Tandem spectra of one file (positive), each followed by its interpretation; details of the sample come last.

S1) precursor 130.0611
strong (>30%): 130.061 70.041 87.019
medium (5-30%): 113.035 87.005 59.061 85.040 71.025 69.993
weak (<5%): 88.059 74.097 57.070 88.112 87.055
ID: C4H8N3O2+; most likely C4H7N3O2 as [M+H]+. No structure assigned. Observed at 704 s.
Peaks:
- 130.061: C4H8N3O2+ precursor
- 113.035: C4H5N2O2+ (NH3 lost)
- 87.055: C3H7N2O+ (HNCO lost)
- 87.019: C2H3N2O2+ (C2H5N lost)
- 85.040: C3H5N2O+ (CH3NO lost)
- 71.025: C2H3N2O+ (C2H5NO lost)
- 69.993: C2NO2+ (C2H8N2 lost)
- 59.061: C2H7N2+ (C2HNO2 lost)

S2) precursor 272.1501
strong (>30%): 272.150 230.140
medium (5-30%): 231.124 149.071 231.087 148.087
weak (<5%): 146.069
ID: Best ion formula, uncertain: C14H18N5O+. Another ion of the same compound would help confirm this. Observed at 706 s.
Peaks:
- 272.150: C14H18N5O+ precursor
- 231.124: C12H15N4O+ (C2H3N lost)
- 230.140: C12H16N5+ (C2H2O lost)
- 149.071: C8H9N2O+
- 148.087: C8H10N3+

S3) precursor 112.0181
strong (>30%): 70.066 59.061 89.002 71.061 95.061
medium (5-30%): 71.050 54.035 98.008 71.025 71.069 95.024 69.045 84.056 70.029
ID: Not annotated. Observed at 706 s.

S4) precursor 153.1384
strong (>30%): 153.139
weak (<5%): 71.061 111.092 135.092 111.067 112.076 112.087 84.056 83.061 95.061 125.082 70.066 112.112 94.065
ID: Best ion formula, uncertain: C9H17N2+. Observed at 707 s.
Peaks:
- 153.139: C9H17N2+ precursor
- 112.112: C7H14N+ (C2H3N lost)
- 111.092: C6H11N2+ (C3H6 lost)
- 95.061: C5H7N2+ (C4H10 lost)
- 94.065: C6H8N+ (C3H9N lost)
- 83.061: C4H7N2+ (C5H10 lost)
- 71.061: C3H7N2+ (C6H10 lost)
- 70.066: C4H8N+ (C5H9N lost)

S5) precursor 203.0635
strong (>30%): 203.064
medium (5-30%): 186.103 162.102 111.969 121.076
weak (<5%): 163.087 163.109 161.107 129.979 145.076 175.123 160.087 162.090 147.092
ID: By mass alone: 145.076 C9H9N2+. Observed at 708 s.

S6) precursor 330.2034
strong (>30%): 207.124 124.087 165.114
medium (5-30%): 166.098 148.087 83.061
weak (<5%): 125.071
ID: Ranked ion formulas (unconfirmed): C16H24N7O+ (93% of fragment height). By mass alone: 166.098 C8H12N3O+, 165.114 C8H13N4+, 124.087 C6H10N3+, 83.061 C4H7N2+. Observed at 710 s.

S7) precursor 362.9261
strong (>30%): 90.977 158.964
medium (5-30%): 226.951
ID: Probably not a sample metabolite as such: salt cluster ion, C5H5O10Na6+. Observed at 710 s.

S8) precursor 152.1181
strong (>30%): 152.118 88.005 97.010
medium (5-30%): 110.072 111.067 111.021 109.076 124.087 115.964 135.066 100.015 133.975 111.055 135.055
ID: Best ion formula, uncertain: C8H14N3+. This scan alone may not settle the call. Observed at 711 s.

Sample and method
Organism or sample type: Mus musculus
Acquired on: Q Exactive
Study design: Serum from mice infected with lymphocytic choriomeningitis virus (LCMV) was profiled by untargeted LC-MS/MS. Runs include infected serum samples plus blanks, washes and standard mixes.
Preparation in this study: Serum extracted with 80% methanol, injected in 50% methanol with 1 uM sulfadimethoxine; C18 reversed-phase UHPLC on Thermo Q Exactive, positive mode MS/MS.
Material: blood serum
Extract: 80% methanol
Method: C18 RP UHPLC, Q Exactive, positive mode
Treatment: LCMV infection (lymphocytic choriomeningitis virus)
Study: Lab Serum Samples 11122019
Keywords: Mouse, serum
